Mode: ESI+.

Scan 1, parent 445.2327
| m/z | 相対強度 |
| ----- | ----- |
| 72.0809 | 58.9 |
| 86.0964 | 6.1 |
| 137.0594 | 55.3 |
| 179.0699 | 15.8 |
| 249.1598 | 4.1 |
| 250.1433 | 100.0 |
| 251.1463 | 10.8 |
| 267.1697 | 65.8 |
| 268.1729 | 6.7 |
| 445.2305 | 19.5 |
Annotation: Tentatively JBIR-94, COc1cc(CCC(=O)NCCCCNC(=O)CCc2ccc(O)c(OC)c2)ccc1O (C24H32N2O6, [M+H]+). Likely class: Phenols. Estimated probability 0.70. RT = 202 s.
Possible structures for C24H32N2O6 [M+H]+ (probability): JBIR-94, COc1cc(CCC(=O)NCCCCNC(=O)CCc2ccc(O)c(OC)c2)ccc1O: 70% | other: 30%
Assigned peaks: 72.0809 = C4H10N+ | 86.0964 = C5H12N+ | 137.0594 = C8H9O2+ | 179.0699 = C10H11O3+ | 249.1598 = C14H21N2O2+ | 250.1433 = C14H20NO3+ | 267.1697 = C14H23N2O3+ | 445.2305 = C24H33N2O6+ (precursor)

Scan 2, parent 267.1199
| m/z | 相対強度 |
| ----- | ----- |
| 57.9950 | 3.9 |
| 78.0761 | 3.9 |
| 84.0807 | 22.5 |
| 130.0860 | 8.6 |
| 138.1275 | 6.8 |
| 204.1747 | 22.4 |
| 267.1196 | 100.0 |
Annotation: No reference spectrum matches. No formula scored well. By mass alone: 130.0860 C6H12NO2+, 84.0807 C5H10N+. Often a marker: 84.0807 (lysine or pipecolate immonium); isomers are possible. RT = 211 s

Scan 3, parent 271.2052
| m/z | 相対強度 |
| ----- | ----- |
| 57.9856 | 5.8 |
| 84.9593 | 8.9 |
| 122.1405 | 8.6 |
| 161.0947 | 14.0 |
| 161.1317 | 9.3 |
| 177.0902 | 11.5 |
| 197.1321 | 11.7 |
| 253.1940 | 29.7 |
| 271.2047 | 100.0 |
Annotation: Ion formula probably C19H27O+. Estimated probability 0.83. RT = 209 s.
Possible structures for C19H26O [M+H]+ (probability): CC12CCC3C(=CC=C4CCCCC43C)C1CCC2=O: 12% | C=C1CCC2C(=CCC3C2CCC2(C)C(=O)CCC32)C1: 7% | CC12C=C(O)C=C1C1=CCC3CCCCC3(C)C1CC2: 6% | Androsta-3,5-dien-17-one, CC12CCC3C(CC=C4C=CCCC43C)C1CCC2=O: 3% | other: 72%
Assigned peaks: 161.1317 = C12H17+ | 197.1321 = C15H17+ loss of C4H10O | 253.1940 = C19H25+ loss of H2O | 271.2047 = C19H27O+ (precursor)

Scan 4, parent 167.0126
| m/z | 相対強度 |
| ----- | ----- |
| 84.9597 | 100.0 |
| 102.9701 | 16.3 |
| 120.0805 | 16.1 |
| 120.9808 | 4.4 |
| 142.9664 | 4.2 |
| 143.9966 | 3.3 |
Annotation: Reads as calcium adduct ion (CaC5H7N2O2+). Estimated probability 0.86. RT = 212 s

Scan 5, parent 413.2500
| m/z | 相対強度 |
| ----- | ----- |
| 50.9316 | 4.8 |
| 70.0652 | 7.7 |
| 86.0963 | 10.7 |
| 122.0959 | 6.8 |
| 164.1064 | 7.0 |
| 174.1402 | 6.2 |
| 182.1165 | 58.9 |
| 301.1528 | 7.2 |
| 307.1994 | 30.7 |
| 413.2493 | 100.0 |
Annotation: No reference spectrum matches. No formula scored well. By mass alone: 122.0959 C8H12N+, 86.0963 C5H12N+, 70.0652 C4H8N+. Often a marker: 86.0963 (leucine or isoleucine immonium); isomers are possible. RT = 201 s

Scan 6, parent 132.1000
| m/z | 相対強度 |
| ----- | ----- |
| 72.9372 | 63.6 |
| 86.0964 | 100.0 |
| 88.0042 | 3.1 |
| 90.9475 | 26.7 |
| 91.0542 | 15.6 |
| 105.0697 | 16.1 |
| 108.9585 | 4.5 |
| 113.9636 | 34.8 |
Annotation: Ion C6H14NO2+, likely [M+H]+ of C6H13NO2; structure open. Some main peaks are unassigned, so the spectrum may be mixed. RT = 212 s

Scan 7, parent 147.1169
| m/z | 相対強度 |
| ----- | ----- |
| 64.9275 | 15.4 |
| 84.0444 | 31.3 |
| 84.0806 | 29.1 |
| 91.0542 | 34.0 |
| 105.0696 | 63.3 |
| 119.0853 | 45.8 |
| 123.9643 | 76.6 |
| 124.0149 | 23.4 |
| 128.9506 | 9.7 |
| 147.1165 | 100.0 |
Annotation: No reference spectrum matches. No formula scored well. Precursor loses C2H4 to 119.0853, C3H6 to 105.0696, C4H8 to 91.0542. By mass alone: 119.0853 C9H11+, 105.0696 C8H9+, 91.0542 C7H7+. Often a marker: 91.0542 (benzyl or tropylium); isomers are possible. RT = 202 s

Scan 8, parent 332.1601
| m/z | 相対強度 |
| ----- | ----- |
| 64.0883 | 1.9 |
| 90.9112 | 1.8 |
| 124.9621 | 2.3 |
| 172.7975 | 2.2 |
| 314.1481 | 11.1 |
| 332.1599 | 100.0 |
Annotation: Ion formula probably C17H22N3O4+. RT = 209 s

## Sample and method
Species: Rattus norvegicus
Instrument: Q Exactive
Sample metadata: method: C18 reverse phase, positive mode, Q Exactive; extract: 50% MeOH; setting: site NY; material: cecum
Study: CMI - SEED - Cecum Metabolomics
